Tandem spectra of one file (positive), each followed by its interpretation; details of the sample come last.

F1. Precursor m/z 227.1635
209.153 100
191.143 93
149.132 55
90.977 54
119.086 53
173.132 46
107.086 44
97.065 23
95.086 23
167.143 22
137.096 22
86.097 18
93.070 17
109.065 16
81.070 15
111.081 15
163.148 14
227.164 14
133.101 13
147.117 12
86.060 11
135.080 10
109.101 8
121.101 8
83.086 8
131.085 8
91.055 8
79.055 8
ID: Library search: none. No formula scored well. Losses from the precursor: H2O to 209.153, 2 H2O to 191.143, 3 H2O to 173.132, C2H4O2 to 167.143. Low-mass fragments fit 163.148 C12H19+, 149.132 C11H17+, 121.101 C9H13+, 109.101 C8H13+, 107.086 C8H11+, 95.086 C7H11+, 93.070 C7H9+, 83.086 C6H11+, 81.070 C6H9+, 79.055 C6H7+. Eluted at 345 s.

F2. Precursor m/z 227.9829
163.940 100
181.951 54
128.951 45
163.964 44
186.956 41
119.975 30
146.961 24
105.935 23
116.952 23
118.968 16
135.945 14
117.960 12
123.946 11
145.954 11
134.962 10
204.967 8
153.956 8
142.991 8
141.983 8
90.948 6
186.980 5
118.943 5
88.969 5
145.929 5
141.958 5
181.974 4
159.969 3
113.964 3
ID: Likely inorganic or metal-containing ion. Eluted at 361 s.

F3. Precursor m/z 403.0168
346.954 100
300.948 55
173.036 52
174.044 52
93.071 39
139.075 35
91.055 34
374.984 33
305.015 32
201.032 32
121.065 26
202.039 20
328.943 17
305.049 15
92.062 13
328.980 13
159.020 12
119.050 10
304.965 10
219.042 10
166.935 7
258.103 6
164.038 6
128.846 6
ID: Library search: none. No formula scored well. Losses from the precursor: C4H8 to 346.954. Low-mass fragments fit 93.071 C7H9+, 91.055 C7H7+. Possible markers: 91.055 (benzyl or tropylium). Eluted at 364 s.

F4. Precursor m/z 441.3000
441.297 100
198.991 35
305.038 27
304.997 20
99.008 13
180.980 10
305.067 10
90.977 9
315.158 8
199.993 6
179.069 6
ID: Tentative composition C26H42NaO4+. This scan alone may not settle the call. Eluted at 377 s.

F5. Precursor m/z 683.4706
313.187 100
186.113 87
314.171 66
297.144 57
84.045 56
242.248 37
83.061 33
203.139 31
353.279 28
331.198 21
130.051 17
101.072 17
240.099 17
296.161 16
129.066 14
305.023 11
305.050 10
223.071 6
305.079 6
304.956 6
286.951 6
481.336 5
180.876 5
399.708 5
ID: Tentative composition C34H63N6O8+. Eluted at 386 s.
Peak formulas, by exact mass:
- m/z 481.336 C20H45N6O7+
- m/z 331.198 C14H27N4O5+
- m/z 305.050 C7H9N6O8+
- m/z 297.144 C14H21N2O5+
- m/z 296.161 C14H22N3O4+
- m/z 242.248 C15H32NO+
- m/z 240.099 C10H14N3O4+
- m/z 186.113 C9H16NO3+
- m/z 130.051 C5H8NO3+
- m/z 129.066 C5H9N2O2+
- m/z 101.072 C4H9N2O+
- m/z 84.045 C4H6NO+
- m/z 83.061 C4H7N2+

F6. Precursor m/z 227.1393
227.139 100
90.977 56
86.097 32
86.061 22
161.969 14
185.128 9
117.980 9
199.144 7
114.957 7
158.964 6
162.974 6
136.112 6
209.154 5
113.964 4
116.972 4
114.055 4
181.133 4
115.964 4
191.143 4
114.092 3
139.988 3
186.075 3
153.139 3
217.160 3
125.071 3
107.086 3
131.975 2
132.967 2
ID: Ion formula C11H19N2O3+; adduct and structure open. Eluted at 387 s.

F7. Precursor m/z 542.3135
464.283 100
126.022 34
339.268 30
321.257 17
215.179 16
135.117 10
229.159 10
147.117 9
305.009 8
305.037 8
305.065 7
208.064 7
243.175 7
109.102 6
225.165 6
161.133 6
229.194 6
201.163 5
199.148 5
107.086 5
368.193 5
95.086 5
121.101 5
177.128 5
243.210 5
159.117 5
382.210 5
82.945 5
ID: C28H48NO7S+; most likely C28H47NO7S as [M+H]+. No structure assigned. Eluted at 387 s.
Peak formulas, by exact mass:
- m/z 464.283 C26H42NO4S+ loss of C2H6O3
- m/z 368.193 C19H30NO4S+
- m/z 339.268 C24H35O+
- m/z 243.175 C17H23O+
- m/z 229.194 C17H25+
- m/z 229.159 C16H21O+
- m/z 225.165 C17H21+
- m/z 215.179 C16H23+
- m/z 208.064 C7H14NO4S+
- m/z 201.163 C15H21+
- m/z 199.148 C15H19+
- m/z 177.128 C12H17O+
- m/z 161.133 C12H17+
- m/z 159.117 C12H15+
- m/z 147.117 C11H15+
- m/z 135.117 C10H15+
- m/z 126.022 C2H8NO3S+
- m/z 121.101 C9H13+
- m/z 109.102 C8H13+
- m/z 107.086 C8H11+
- m/z 95.086 C7H11+
Candidates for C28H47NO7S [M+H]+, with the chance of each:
- CC(=O)OC1CCC2(C)C(C1)CC(O)C1C2CCC2(C)C(C(C)CCC(=O)NCCS(=O)(=O)O)CCC12, p=26%
- CC(=O)OC1CCC2(C)C(CCC3C2CC(O)C2(C)C(C(C)CCC(=O)NCCS(=O)(=O)O)CCC32)C1 (in silico), p=9%
- CC(CCC(=O)NCCS(=O)(=O)O)C1CCC23C(C)OC4CC5CC(O)CCC5(C)C(CC(O)C12C)C43, p=4%
- none of these, p=61%

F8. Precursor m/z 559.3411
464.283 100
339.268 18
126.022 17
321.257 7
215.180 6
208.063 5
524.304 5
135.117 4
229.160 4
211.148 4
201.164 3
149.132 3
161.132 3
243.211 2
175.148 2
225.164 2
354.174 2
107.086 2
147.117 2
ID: [M+NH4]+ of C28H47NO7S; a weak lead is CC(=O)OC1CCC2(C)C(C1)CC(O)C1C2CCC2(C)C(C(C)CCC(=O)NCCS(=O)(=O)O)CCC12 or something close to it. Eluted at 389 s.
Peak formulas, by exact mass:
- m/z 524.304 C28H46NO6S+ loss of H2O + NH3
- m/z 464.283 C26H42NO4S+ loss of C2H9NO3
- m/z 321.257 C16H37N2O2S+
- m/z 215.180 C16H23+
- m/z 208.063 C7H14NO4S+
- m/z 135.117 C10H15+
- m/z 126.022 C2H8NO3S+
Candidates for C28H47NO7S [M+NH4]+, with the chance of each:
- CC(=O)OC1CCC2(C)C(C1)CC(O)C1C2CCC2(C)C(C(C)CCC(=O)NCCS(=O)(=O)O)CCC12, p=25%
- CC(=O)OC1CCC2(C)C(CCC3C2CC(O)C2(C)C(C(C)CCC(=O)NCCS(=O)(=O)O)CCC32)C1 (in silico), p=7%
- none of these, p=68%

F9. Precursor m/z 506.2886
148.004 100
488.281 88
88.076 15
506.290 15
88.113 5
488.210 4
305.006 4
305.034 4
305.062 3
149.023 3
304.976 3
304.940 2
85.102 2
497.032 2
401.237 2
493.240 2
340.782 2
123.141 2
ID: [M+Na]+ of C26H45NO5S; probably Taurolithocholic acid, CC(CCC(=O)NCCS(=O)(=O)O)C1CCC2C3CCC4CC(O)CCC4(C)C3CCC12C or a near isomer. This ion alone may not settle the call. Eluted at 391 s.
Peak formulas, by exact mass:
- m/z 506.290 precursor
- m/z 488.281 C26H43NNaO4S+ loss of H2O
- m/z 88.113 C5H14N+
- m/z 88.076 C4H10NO+

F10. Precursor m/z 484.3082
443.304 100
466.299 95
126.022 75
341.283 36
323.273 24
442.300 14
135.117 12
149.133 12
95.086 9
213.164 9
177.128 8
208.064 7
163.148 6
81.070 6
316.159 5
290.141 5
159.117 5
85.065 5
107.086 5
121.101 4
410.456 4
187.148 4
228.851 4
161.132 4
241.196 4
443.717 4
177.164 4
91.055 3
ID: Ion formula C26H46NO5S+; adduct and structure open. Eluted at 392 s.
Peak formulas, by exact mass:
- m/z 466.299 C26H44NO4S+ loss of H2O
- m/z 442.300 C24H44NO4S+ loss of C2H2O
- m/z 341.283 C24H37O+
- m/z 323.273 C24H35+
- m/z 316.159 C15H26NO4S+
- m/z 213.164 C16H21+
- m/z 208.064 C7H14NO4S+
- m/z 187.148 C14H19+
- m/z 177.128 C12H17O+
- m/z 163.148 C12H19+
- m/z 159.117 C12H15+
- m/z 149.133 C11H17+
- m/z 135.117 C10H15+
- m/z 126.022 C2H8NO3S+
- m/z 121.101 C9H13+
- m/z 107.086 C8H11+
- m/z 95.086 C7H11+
- m/z 85.065 C5H9O+
- m/z 81.070 C6H9+

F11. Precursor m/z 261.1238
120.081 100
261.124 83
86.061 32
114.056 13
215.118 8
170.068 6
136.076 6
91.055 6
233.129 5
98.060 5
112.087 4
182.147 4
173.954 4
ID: [M+H]+ of C14H16N2O3; probably cyclo(-L-Phe-D-6-Hyp), O=C1C(Cc2ccccc2)N=C(O)C2(O)CCCN12 or a near isomer. Eluted at 394 s.
Peak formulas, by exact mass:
- m/z 261.124 precursor
- m/z 233.129 C13H17N2O2+ loss of CO
- m/z 215.118 C13H15N2O+ loss of CH2O2
- m/z 136.076 C8H10NO+
- m/z 120.081 C8H10N+
- m/z 114.056 C5H8NO2+
- m/z 98.060 C5H8NO+
- m/z 91.055 C7H7+
- m/z 86.061 C4H8NO+
Candidates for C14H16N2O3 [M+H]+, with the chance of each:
- cyclo(Phe-4-Hyp), O=C1C(Cc2ccccc2)N=C(O)C2CC(O)CN12, p=30%
- cyclo(-L-Phe-D-6-Hyp), O=C1C(Cc2ccccc2)N=C(O)C2(O)CCCN12, p=22%
- O=C1NC(Cc2ccccc2)C(=O)N2CCC(O)C12, p=8%
- 3S-hydroxylcyclo(S-Pro-S-Phe), O=C1NC(Cc2ccccc2)C(=O)N2C(O)CCC12, p=6%
- none of these, p=34%

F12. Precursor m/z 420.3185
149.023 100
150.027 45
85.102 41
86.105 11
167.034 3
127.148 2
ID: C26H43O4+; most likely C26H42O4 as [M+H]+. No structure assigned. The selected precursor is its M+1 isotope peak. Eluted at 394 s.

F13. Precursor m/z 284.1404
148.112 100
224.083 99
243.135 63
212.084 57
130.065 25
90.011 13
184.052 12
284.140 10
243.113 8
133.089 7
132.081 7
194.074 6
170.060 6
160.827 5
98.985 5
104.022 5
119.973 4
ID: [M+H]+ of C15H22ClNO2; a weak lead is Metolachlor, CCc1cccc(C)c1N(C(=O)CCl)C(C)COC or something close to it. Likely class: Benzene and substituted derivatives. Eluted at 397 s.
Peak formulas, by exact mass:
- m/z 284.140 precursor
- m/z 224.083 C12H15ClNO+ loss of C3H8O
- m/z 212.084 C11H15ClNO+ loss of C4H8O
- m/z 194.074 C11H13ClN+ loss of C4H10O2
- m/z 184.052 C9H11ClNO+
- m/z 148.112 C10H14N+
- m/z 132.081 C9H10N+
- m/z 130.065 C9H8N+
- m/z 90.011 C3H5ClN+
Candidates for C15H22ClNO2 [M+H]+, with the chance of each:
- CCc1cccc(C)c1N(COC(C)C)C(=O)CCl, p=26%
- Metolachlor, CCc1cccc(C)c1N(C(=O)CCl)C(C)COC, p=9%
- none of these, p=65%

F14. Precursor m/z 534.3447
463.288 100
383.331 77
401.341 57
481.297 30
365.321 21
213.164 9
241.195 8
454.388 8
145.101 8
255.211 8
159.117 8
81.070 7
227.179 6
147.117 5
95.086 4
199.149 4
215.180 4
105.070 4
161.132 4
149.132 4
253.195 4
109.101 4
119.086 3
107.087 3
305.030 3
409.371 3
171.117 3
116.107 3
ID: C27H52NO7S+; most likely C27H48O7S as [M+NH4]+. No structure assigned. Eluted at 405 s.

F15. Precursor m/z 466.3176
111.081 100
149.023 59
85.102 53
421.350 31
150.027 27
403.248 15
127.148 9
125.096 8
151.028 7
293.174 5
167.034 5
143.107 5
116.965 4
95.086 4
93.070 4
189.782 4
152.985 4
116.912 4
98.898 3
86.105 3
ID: Tentative composition C26H44NO6+. Eluted at 409 s.
Peak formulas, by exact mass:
- m/z 403.248 C24H35O5+ loss of C2H9NO
- m/z 293.174 C17H25O4+
- m/z 167.034 C8H7O4+
- m/z 149.023 C8H5O3+
- m/z 143.107 C8H15O2+
- m/z 127.148 C9H19+
- m/z 125.096 C8H13O+
- m/z 111.081 C7H11O+
- m/z 95.086 C7H11+
- m/z 85.102 C6H13+

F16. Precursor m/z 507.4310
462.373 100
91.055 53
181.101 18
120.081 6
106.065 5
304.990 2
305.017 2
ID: Tentative composition C34H55N2O+. Eluted at 413 s.
Peak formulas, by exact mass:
- m/z 462.373 C32H48NO+ loss of C2H7N
- m/z 181.101 C14H13+
- m/z 120.081 C8H10N+
- m/z 106.065 C7H8N+
- m/z 91.055 C7H7+

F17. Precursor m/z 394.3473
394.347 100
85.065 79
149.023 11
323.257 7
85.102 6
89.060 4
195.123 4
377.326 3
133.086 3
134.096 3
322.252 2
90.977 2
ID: Tentative composition C28H44N+. The call may need more than this one scan. Eluted at 420 s.

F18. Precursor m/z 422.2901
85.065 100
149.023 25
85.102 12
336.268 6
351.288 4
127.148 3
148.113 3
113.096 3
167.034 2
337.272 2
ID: C24H40NO5+; most likely C24H36O5 as [M+NH4]+. No structure assigned. Eluted at 421 s.
Peak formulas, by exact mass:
- m/z 149.023 C8H5O3+
- m/z 85.102 C6H13+
- m/z 85.065 C5H9O+

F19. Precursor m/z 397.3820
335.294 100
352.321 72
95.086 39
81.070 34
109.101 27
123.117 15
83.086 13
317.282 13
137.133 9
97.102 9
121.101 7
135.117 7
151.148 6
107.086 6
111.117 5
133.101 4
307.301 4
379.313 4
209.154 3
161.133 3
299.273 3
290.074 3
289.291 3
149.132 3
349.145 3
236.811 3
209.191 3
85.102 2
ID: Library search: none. No formula scored well. Low-mass fragments fit 151.148 C11H19+, 137.133 C10H17+, 135.117 C10H15+, 123.117 C9H15+, 121.101 C9H13+, 111.117 C8H15+, 109.101 C8H13+, 107.086 C8H11+, 97.102 C7H13+, 95.086 C7H11+, 83.086 C6H11+, 81.070 C6H9+. Eluted at 424 s.

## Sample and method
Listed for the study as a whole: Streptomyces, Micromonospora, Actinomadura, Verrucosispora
Acquired on: Q Exactive
Method: Q Exactive, C18, positive mode
Material: bacterial culture crude extract
Time: 7 days
Medium: medium A1
Extract: ethyl acetate
Strain: PTE-032
Study: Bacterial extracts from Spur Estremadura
